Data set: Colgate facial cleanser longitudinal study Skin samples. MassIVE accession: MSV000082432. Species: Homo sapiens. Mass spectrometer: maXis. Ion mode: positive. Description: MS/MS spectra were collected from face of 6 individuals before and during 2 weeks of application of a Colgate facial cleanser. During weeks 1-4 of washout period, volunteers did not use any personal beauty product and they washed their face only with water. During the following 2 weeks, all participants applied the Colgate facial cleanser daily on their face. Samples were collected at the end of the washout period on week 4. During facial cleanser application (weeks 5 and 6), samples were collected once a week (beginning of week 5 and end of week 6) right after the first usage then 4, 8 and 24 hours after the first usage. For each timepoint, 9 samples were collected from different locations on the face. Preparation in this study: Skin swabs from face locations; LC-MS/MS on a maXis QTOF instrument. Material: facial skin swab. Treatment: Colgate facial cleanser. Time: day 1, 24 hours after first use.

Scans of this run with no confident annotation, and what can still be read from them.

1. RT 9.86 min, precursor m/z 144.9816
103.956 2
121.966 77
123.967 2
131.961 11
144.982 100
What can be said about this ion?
Reads as inorganic or metal-containing ion.

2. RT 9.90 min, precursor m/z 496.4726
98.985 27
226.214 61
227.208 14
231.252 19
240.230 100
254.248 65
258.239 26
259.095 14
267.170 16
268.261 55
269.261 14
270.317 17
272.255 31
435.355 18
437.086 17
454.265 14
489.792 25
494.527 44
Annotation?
Tentative composition C31H62NO3+. A better scan would help confirm this. Some main peaks are unassigned, so the spectrum may be mixed.

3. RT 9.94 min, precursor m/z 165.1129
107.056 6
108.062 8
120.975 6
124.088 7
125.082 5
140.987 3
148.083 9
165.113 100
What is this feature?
Tentative composition C8H13N4+.

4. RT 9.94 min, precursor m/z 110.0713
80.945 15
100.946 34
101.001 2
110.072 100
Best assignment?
Tentative composition C5H8N3+.

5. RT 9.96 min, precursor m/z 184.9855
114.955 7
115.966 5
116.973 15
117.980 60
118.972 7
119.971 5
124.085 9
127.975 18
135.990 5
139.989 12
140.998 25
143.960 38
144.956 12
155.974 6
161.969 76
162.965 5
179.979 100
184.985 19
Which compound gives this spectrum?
Reads as inorganic or metal-containing ion.

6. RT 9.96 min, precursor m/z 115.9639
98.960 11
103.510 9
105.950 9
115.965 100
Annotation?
Reads as inorganic or metal-containing ion. A better scan would help confirm this.

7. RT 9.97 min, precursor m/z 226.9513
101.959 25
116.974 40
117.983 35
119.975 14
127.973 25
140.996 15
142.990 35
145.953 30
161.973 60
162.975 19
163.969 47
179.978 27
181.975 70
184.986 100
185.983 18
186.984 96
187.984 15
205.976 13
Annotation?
Reads as inorganic or metal-containing ion.

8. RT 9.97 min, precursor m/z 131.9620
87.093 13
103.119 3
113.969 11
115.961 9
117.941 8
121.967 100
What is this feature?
Reads as inorganic or metal-containing ion.
